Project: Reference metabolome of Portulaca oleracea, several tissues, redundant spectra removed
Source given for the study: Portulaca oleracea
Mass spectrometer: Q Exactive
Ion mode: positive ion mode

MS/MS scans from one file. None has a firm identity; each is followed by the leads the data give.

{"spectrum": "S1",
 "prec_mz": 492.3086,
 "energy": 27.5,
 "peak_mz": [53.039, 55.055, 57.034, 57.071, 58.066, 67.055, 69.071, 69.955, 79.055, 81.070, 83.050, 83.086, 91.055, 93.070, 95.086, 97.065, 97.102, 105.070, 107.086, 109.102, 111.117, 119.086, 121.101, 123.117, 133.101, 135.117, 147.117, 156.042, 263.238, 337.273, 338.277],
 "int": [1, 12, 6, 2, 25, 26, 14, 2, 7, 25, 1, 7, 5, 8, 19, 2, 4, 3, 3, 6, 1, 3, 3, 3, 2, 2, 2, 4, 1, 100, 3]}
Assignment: Likely formula C24H46NO7P ([M+H]+, ion C24H47NO7P+). Estimated probability 0.82.
Assigned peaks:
- 55.055: C4H7+
- 57.034: C3H5O+
- 58.066: C3H8N+
- 67.055: C5H7+
- 69.071: C5H9+
- 79.055: C6H7+
- 81.070: C6H9+
- 83.086: C6H11+
- 91.055: C7H7+
- 93.070: C7H9+
- 95.086: C7H11+
- 97.102: C7H13+
- 109.102: C8H13+
- 156.042: C3H11NO4P+
- 337.273: C21H37O3+ (C3H10NO4P lost)
Ranked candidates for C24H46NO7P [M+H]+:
- CCCCCC=CCC=CCCCCCCCC(=O)OC(CO)COP(=O)(O)OCCNC (in silico) 9%
- CCCCCC=CCC=CCCCCCCCC(=O)OCC(O)COP(=O)(O)OCCNC (in silico) 6%
- not listed 85%

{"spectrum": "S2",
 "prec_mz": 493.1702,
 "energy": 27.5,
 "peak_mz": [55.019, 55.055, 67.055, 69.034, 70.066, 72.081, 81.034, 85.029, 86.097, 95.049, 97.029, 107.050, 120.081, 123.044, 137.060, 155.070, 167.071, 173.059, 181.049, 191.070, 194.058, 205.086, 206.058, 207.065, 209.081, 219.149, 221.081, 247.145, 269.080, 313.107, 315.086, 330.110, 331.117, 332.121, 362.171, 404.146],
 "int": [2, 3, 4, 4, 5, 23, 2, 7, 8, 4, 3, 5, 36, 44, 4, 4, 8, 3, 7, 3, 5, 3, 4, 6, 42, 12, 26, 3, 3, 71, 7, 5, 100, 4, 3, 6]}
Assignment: Mass differences fit C6H10O5 to 331.117, C6H12O6 to 313.107. Fragments with one fitting formula: 167.071 C9H11O3+, 123.044 C7H7O2+, 120.081 C8H10N+, 86.097 C5H12N+. Commonly read as 120.081 (phenylalanine immonium), though other structures fit.

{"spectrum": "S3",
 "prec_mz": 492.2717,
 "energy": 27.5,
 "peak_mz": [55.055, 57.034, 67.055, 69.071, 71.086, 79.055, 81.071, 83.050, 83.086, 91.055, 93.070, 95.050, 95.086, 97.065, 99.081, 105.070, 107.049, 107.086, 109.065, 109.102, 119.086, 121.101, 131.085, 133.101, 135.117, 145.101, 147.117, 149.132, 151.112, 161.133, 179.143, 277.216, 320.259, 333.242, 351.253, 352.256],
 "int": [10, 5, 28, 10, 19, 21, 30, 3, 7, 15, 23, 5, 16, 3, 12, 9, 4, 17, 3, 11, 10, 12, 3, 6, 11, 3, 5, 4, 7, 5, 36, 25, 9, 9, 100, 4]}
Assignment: Ion formula probably C23H43NO8P+. Estimated probability 0.78.
Assigned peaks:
- 55.055: C4H7+
- 57.034: C3H5O+
- 67.055: C5H7+
- 69.071: C5H9+
- 71.086: C5H11+
- 79.055: C6H7+
- 81.071: C6H9+
- 83.086: C6H11+
- 91.055: C7H7+
- 93.070: C7H9+
- 95.050: C6H7O+
- 95.086: C7H11+
- 99.081: C6H11O+
- 105.070: C8H9+
- 107.086: C8H11+
- 109.102: C8H13+
- 119.086: C9H11+
- 121.101: C9H13+
- 133.101: C10H13+
- 135.117: C10H15+
- 147.117: C11H15+
- 151.112: C10H15O+
- 161.133: C12H17+
- 179.143: C12H19O+
- 277.216: C18H29O2+
- 320.259: C20H34NO2+ (C3H9O6P lost)
- 333.242: C21H33O3+ (C2H10NO5P lost)
- 351.253: C21H35O4+ (C2H8NO4P lost)

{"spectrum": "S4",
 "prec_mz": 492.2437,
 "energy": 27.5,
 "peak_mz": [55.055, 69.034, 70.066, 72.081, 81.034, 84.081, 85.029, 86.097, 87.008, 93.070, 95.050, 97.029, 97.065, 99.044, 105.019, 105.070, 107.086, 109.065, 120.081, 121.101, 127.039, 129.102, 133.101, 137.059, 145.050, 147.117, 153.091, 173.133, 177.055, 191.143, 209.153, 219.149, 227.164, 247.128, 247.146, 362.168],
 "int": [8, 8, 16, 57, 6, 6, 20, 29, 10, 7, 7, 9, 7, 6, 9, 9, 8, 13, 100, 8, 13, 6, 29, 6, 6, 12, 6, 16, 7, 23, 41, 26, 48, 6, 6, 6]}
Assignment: Ion formula probably C22H38NO11+. Estimated probability 0.55.
Assigned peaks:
- 55.055: C4H7+
- 69.034: C4H5O+
- 81.034: C5H5O+
- 85.029: C4H5O2+
- 87.008: C3H3O3+
- 93.070: C7H9+
- 95.050: C6H7O+
- 97.029: C5H5O2+
- 97.065: C6H9O+
- 99.044: C5H7O2+
- 105.019: C3H5O4+
- 105.070: C8H9+
- 107.086: C8H11+
- 109.065: C7H9O+
- 121.101: C9H13+
- 127.039: C6H7O3+
- 133.101: C10H13+
- 137.059: C8H9O2+
- 145.050: C6H9O4+
- 147.117: C11H15+
- 153.091: C9H13O2+
- 173.133: C13H17+
- 177.055: C10H9O3+
- 191.143: C13H19O+
- 209.153: C13H21O2+
- 227.164: C13H23O3+

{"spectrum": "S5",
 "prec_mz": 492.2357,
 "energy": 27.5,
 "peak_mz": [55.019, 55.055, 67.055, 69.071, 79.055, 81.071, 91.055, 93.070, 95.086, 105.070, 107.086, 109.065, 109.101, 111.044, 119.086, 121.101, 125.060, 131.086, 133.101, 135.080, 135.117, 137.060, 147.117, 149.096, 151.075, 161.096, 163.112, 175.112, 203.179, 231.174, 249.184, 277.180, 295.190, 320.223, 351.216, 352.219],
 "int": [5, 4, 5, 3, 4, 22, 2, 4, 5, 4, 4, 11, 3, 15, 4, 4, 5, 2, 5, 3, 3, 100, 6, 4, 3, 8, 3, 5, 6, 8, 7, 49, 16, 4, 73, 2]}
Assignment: Mass differences fit C2H8NO4P to 351.216. Fragments with one fitting formula: 147.117 C11H15+, 125.060 C7H9O2+, 111.044 C6H7O2+, 109.065 C7H9O+, 95.086 C7H11+. Formula candidates: C27H35NNaO6+ 0.08.

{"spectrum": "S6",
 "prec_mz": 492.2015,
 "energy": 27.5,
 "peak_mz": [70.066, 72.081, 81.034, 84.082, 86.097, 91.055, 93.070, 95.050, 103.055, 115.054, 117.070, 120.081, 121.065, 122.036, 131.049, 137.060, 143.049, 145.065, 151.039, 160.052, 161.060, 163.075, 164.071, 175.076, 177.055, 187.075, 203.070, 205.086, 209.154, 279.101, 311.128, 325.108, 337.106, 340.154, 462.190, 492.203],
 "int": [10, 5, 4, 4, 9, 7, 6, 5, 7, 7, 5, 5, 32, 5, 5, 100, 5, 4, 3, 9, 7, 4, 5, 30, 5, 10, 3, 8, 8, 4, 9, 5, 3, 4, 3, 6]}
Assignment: Ion formula probably C28H30NO7+. Estimated probability 0.83.
Assigned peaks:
- 70.066: C4H8N+
- 72.081: C4H10N+
- 81.034: C5H5O+
- 84.082: C5H10N+
- 86.097: C5H12N+
- 91.055: C7H7+
- 93.070: C7H9+
- 95.050: C6H7O+
- 103.055: C8H7+
- 115.054: C9H7+
- 117.070: C9H9+
- 120.081: C8H10N+
- 121.065: C8H9O+
- 131.049: C9H7O+
- 137.060: C8H9O2+
- 143.049: C10H7O+
- 161.060: C10H9O2+
- 163.075: C10H11O2+
- 164.071: C9H10NO2+
- 175.076: C11H11O2+
- 177.055: C10H9O3+
- 187.075: C12H11O2+
- 205.086: C12H13O3+
- 209.154: C13H21O2+
- 311.128: C19H19O4+ (C9H11NO3 lost)
- 325.108: C19H17O5+ (C9H13NO2 lost)
- 492.203: precursor

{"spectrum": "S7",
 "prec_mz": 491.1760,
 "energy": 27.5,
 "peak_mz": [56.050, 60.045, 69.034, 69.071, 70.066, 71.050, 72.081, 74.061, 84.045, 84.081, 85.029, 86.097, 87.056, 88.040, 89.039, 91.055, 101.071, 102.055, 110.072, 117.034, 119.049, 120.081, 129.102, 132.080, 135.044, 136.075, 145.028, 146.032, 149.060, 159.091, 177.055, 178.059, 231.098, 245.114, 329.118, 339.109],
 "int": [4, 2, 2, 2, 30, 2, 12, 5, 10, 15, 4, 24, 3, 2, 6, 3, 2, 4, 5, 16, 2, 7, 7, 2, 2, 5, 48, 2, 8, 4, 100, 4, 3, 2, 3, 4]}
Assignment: Fragments with one fitting formula: 129.102 C6H13N2O+, 120.081 C8H10N+, 89.039 C7H5+.

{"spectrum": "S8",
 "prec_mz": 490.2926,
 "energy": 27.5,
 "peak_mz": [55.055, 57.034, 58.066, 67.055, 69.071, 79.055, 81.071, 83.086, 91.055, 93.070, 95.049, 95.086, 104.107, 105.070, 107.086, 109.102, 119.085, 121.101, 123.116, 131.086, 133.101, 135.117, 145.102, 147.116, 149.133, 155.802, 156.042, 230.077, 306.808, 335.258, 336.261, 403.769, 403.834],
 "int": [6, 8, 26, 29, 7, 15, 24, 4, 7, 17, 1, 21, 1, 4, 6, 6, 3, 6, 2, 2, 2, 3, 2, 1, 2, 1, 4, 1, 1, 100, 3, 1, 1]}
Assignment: Likely formula C24H44NO7P ([M+H]+, ion C24H45NO7P+). Likely class: Glycerophospholipids. Estimated probability 0.87.
Assigned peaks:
- 55.055: C4H7+
- 57.034: C3H5O+
- 58.066: C3H8N+
- 67.055: C5H7+
- 69.071: C5H9+
- 79.055: C6H7+
- 81.071: C6H9+
- 91.055: C7H7+
- 93.070: C7H9+
- 95.086: C7H11+
- 107.086: C8H11+
- 109.102: C8H13+
- 121.101: C9H13+
- 156.042: C3H11NO4P+
- 335.258: C21H35O3+ (C3H10NO4P lost)
Ranked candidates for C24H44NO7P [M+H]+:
- CCC=CCC=CCC=CCCCCCCCC(=O)OCC(O)COP(=O)(O)OCCNC (in silico) 11%
- CCC=CCC=CCC=CCCCCCCCC(=O)OC(CO)COP(=O)(O)OCCNC (in silico) 5%
- not listed 84%
